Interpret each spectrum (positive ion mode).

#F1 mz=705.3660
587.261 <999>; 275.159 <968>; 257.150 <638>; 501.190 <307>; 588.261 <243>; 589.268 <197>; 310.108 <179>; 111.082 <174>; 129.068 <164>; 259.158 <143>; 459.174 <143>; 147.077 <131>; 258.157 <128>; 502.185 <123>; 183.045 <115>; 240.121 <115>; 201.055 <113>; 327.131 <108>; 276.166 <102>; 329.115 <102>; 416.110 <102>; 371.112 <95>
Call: No formula scored well. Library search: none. RT 2.0 min.

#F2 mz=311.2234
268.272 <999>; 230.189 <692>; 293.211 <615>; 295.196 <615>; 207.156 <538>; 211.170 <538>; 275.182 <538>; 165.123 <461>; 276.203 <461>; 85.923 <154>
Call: Best ion formula, uncertain: C18H31O4+. This spectrum alone may not be enough to confirm it. Some main peaks are unassigned, so the spectrum may be mixed. RT 9.2 min.

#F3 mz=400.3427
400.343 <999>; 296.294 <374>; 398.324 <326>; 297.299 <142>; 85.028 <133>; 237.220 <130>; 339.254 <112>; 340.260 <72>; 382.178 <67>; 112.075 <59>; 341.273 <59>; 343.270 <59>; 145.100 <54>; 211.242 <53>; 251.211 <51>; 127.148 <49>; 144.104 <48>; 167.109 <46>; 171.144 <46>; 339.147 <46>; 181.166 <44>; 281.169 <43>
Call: Best ion formula, uncertain: C23H46NO4+. RT 6.0 min.

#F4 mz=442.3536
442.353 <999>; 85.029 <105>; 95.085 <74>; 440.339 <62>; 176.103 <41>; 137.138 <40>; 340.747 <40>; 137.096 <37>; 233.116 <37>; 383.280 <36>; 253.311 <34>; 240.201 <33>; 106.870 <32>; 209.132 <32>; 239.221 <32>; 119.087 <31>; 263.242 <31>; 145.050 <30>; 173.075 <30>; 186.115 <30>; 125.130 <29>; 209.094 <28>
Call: Mass differences fit C3H9N to 383.280. Fragments with one fitting formula: 85.029 C4H5O2+. No formula scored well. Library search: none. RT 5.7 min.

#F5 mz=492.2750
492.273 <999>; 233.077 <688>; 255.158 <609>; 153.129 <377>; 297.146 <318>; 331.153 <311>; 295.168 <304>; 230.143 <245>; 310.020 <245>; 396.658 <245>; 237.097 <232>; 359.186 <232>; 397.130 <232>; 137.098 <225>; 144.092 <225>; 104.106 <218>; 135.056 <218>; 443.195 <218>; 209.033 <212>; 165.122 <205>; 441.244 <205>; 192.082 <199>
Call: Fragments with one fitting formula: 137.098 C9H13O+, 104.106 C5H14NO+. No formula scored well. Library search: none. RT 2.9 min.

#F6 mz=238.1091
192.104 <999> [C11H14NO2+ loss of CH2O2]; 120.080 <773> [C8H10N+]; 238.106 <482> [C12H16NO4+ (precursor)]; 128.106 <321>; 193.111 <291>; 220.101 <256>; 192.080 <248>; 196.091 <161>; 117.105 <148>; 175.940 <139>; 111.067 <135>; 166.087 <130> [C9H12NO2+ loss of C3H4O2]; 201.087 <130>; 189.089 <126>; 111.081 <122> [C7H11O+]; 130.040 <117>; 174.090 <113> [C11H12NO+ loss of CH2O2 + H2O]; 151.079 <109>; 179.108 <109> [C11H15O2+ loss of CHNO2]; 103.053 <104> [C8H7+]; 170.998 <104>; 192.162 <104>
Call: Tentatively N-lactoyl-phenylalanine, CC(O)C(=O)NC(Cc1ccccc1)C(=O)O or a related isomer (C12H15NO4, [M+H]+). Likely class: Carboxylic acids and derivatives. RT 2.8 min.
Ranked candidates for C12H15NO4 [M+H]+: 0.20 N-lactoyl-phenylalanine, CC(O)C(=O)NC(Cc1ccccc1)C(=O)O; 0.04 2-[(2-methoxyacetyl)amino]-3-phenylpropanoic acid, COCC(=O)NC(Cc1ccccc1)C(=O)O; 0.76 other

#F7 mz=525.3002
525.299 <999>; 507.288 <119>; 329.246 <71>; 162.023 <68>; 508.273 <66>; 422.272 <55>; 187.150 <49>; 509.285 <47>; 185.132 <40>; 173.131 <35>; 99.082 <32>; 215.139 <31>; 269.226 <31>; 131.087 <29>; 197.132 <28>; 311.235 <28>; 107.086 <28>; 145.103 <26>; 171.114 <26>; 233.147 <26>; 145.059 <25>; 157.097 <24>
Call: Mass differences fit NH3 to 508.273, H2O to 507.288. Fragments with one fitting formula: 107.086 C8H11+, 99.082 C6H11O+. Candidate ion formulas, none certain: C27H45N2O6S+, score 0.49. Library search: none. RT 4.9 min.

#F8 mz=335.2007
162.022 <999> [C5H8NO3S+]; 318.172 <647> [C15H28NO4S+ loss of NH3]; 335.199 <473> [C15H31N2O4S+ (precursor)]; 116.017 <308> [C4H6NOS+]; 319.180 <216>; 144.012 <163> [C5H6NO2S+]; 163.022 <131>; 164.028 <117>; 179.049 <89>; 222.076 <81>; 145.016 <70>; 111.077 <68>; 143.980 <68>; 158.092 <68>; 169.092 <68>; 317.115 <66>; 177.008 <64>; 215.145 <64> [C12H23OS+]; 105.074 <62> [C5H13S+]; 149.058 <62> [C9H9O2+]; 167.154 <62> [C10H19N2+]; 179.073 <62> [C7H15O3S+]
Call: Best ion formula, uncertain: C15H31N2O4S+. RT 3.6 min.

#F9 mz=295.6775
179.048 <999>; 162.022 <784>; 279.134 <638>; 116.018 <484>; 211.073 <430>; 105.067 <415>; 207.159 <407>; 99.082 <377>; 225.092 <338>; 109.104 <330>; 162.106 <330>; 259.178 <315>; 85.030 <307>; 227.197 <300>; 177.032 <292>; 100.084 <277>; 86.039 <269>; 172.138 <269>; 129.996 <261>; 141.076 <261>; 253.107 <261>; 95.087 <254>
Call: Fragments with one fitting formula: 95.087 C7H11+. No formula scored well. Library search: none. RT 3.5 min.

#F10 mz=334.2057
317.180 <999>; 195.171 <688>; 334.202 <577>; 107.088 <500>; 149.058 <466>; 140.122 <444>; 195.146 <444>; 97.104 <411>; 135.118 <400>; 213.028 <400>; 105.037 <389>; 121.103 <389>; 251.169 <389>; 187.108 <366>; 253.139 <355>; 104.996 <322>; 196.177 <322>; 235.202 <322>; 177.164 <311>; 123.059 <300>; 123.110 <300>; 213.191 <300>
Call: Mass differences fit NH3 to 317.180. Fragments with one fitting formula: 135.118 C10H15+. No formula scored well. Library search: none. RT 4.4 min.

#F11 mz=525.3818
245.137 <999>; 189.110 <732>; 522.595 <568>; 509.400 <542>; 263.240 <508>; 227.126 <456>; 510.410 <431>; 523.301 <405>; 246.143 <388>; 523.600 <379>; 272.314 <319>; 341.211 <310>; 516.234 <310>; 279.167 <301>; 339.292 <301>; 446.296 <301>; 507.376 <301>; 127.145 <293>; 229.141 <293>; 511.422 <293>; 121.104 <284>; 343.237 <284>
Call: Mass differences fit H2O to 507.376. No formula scored well. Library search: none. RT 6.5 min.

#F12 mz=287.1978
287.198 <999> [C14H27N2O4+ (precursor)]; 129.065 <946> [C5H9N2O2+]; 130.051 <656> [C5H8NO3+]; 147.078 <355> [C5H11N2O3+]; 147.127 <219>; 269.198 <201>; 131.048 <189> [C9H7O+]; 83.062 <183> [C4H7N2+]; 270.113 <183>; 109.061 <177> [C2H9N2O3+]; 124.120 <177>; 125.094 <177>; 96.051 <171>; 148.059 <171>; 162.018 <171>; 176.106 <171> [C11H14NO+]; 227.080 <171>; 141.129 <165> [C9H17O+]; 215.150 <160>; 101.069 <154>; 142.051 <154> [C6H8NO3+]; 89.060 <148>
Call: C14H27N2O4+; most likely C14H26N2O4 as [M+H]+. No structure assigned. Likely class: Carboxylic acids and derivatives. RT 3.8 min.

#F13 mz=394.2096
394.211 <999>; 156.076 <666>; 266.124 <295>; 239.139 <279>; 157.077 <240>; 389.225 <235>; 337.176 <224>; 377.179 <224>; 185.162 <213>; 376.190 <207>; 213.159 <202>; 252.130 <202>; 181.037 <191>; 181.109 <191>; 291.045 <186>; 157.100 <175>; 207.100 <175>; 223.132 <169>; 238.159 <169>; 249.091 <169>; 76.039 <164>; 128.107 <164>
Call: Fragments with one fitting formula: 76.039 C2H6NO2+. No formula scored well. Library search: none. RT 2.4 min.

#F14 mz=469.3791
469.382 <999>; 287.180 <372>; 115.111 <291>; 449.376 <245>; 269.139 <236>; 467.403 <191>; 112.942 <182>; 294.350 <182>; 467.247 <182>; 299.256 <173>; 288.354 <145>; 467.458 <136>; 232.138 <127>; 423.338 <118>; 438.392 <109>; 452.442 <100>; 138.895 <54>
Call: Mass differences fit HF to 449.376, C2H6O to 423.338. No formula scored well. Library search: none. RT 9.6 min.

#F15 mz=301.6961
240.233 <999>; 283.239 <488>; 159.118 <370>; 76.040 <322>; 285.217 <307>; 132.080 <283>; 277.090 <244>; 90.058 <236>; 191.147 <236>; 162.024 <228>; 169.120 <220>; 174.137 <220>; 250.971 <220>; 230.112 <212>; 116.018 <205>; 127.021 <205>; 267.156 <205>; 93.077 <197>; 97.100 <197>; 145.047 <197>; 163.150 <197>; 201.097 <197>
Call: Fragments with one fitting formula: 97.100 C7H13+, 76.040 C2H6NO2+. No formula scored well. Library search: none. RT 4.7 min.

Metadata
Organism or sample type: Homo sapiens
Instrument: maXis
Material: skin swab, armpit
Clinical group: healthy
Time: Week 11
Method: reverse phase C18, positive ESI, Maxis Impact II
Project: Lululemon clothes study
